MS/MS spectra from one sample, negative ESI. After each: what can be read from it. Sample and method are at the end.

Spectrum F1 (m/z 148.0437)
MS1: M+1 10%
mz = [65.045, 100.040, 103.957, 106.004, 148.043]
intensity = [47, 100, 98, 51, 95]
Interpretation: [M-H]- of C5H11NO2S; a weak lead is Methionine, CSCCC(N)C(=O)O or something close to it. tR 135 s. CE 40.

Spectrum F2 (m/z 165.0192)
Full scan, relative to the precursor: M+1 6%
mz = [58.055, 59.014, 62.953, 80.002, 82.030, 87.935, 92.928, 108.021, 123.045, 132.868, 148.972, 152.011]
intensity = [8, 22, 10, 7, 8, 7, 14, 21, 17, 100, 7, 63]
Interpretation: C8H5O4-; most likely C8H6O4 as [M-H]-. No structure assigned. Some main peaks are unassigned, so the spectrum may be mixed. tR 141 s. CE 40.

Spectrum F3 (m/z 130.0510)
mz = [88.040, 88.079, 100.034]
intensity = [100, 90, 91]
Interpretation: C5H8NO3-; most likely C5H9NO3 as [M-H]-. No structure assigned. The spectrum may be mixed. tR 141 s. CE 40.

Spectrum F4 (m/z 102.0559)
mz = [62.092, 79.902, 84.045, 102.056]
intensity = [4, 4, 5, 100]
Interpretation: C4H8NO2-; most likely C4H9NO2 as [M-H]-. No structure assigned. tR 147 s. CE 40.

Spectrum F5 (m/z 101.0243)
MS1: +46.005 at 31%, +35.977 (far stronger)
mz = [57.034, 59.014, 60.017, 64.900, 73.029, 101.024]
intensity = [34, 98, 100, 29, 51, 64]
annotation = ["C3H5O- loss of CO2", "C2H3O2- loss of C2H2O", "", "", "C3H5O2- loss of CO", "C4H5O3- precursor"]
Interpretation: Composition C4H5O3-; not identified further. Confidence 1.00. tR 153 s. CE 40.

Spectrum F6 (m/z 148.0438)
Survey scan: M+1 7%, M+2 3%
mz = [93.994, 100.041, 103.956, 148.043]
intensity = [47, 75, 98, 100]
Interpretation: Tentative composition C5H10NO2S-. tR 159 s. CE 40.

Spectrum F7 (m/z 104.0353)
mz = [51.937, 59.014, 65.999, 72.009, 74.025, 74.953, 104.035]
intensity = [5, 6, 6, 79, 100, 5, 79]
annotation = ["", "C2H3O2- loss of CH3NO", "", "C2H2NO2- loss of CH4O", "C2H4NO2- loss of CH2O", "", "C3H6NO3- precursor"]
Interpretation: [M-H]- of C3H7NO3; a weak lead is SERINE, NC(CO)C(=O)O or something close to it. Likely class: Carboxylic acids and derivatives. Confidence 0.62. tR 161 s. CE 40.
Chance of each structure for C3H7NO3 [M-H]-: SERINE, NC(CO)C(=O)O (44%); none of these (56%)

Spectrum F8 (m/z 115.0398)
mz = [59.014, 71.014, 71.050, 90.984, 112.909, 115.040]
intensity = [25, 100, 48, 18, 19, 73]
annotation = ["C2H3O2- loss of C3H4O", "C3H3O2- loss of C2H4O", "C4H7O- loss of CO2", "", "", "C5H7O3- precursor"]
Interpretation: Tentative composition C5H7O3-. Confidence 0.76. The spectrum may be mixed. tR 163 s. CE 40.

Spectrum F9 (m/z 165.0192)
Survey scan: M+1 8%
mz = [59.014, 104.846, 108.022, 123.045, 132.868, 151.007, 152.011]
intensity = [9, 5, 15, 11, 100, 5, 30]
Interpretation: C8H5O4-; most likely C8H6O4 as [M-H]-. No structure assigned. Some main peaks are unassigned, so the spectrum may be mixed. tR 163 s. CE 40.

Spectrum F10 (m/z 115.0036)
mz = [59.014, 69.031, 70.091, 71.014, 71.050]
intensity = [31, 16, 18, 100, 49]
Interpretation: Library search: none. Formula: undetermined. Neutral losses: CO2 to 71.014. Fragments with one fitting formula: 71.014 C3H3O2-, 59.014 C2H3O2-. The spectrum may be mixed. tR 165 s. CE 40.

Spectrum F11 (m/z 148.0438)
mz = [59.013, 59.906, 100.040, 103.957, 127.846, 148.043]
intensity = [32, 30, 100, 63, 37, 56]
annotation = ["C2H3O2- loss of C3H7NS", "", "C4H6NO2- loss of CH4S", "", "", "C5H10NO2S- precursor"]
Interpretation: C5H10NO2S-; most likely C5H11NO2S as [M-H]-. No structure assigned. Confidence 0.90. tR 171 s. CE 40.
Chance of each structure for C5H11NO2S [M-H]-: Methionine, CSCCC(N)C(=O)O (30%); none of these (70%)

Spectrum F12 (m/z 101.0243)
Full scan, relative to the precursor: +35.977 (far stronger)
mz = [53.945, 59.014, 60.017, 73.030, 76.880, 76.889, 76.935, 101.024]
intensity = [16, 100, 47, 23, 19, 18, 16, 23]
annotation = ["", "C2H3O2- loss of C2H2O", "", "C3H5O2- loss of CO", "", "", "", "C4H5O3- precursor"]
Interpretation: Composition C4H5O3-; not identified further. This scan alone may not settle the call. Confidence 0.98. tR 177 s. CE 40.

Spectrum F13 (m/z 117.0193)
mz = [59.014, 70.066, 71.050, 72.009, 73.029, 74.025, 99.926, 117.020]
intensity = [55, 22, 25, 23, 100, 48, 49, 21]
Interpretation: Composition C4H5O4-; not identified further. The spectrum may be mixed. tR 177 s. CE 40.

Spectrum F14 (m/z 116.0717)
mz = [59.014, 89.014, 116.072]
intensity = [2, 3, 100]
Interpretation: Composition C5H10NO2-; not identified further. This scan alone may not settle the call. tR 179 s. CE 40.

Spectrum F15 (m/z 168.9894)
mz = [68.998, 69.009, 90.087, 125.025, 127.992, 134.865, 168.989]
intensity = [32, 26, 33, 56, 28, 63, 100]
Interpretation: Reads as inorganic or metal-containing ion. This scan alone may not settle the call. Confidence 0.78. tR 183 s. CE 40.

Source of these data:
Organism listed for the study: Homo sapiens
Acquired on: Thermo Q Exactive Plus Orbitrap
Run details: material: Brain; chromatography: HILIC; Water''s Xbridge amide (100 x 3mm, 3.5 um)
Data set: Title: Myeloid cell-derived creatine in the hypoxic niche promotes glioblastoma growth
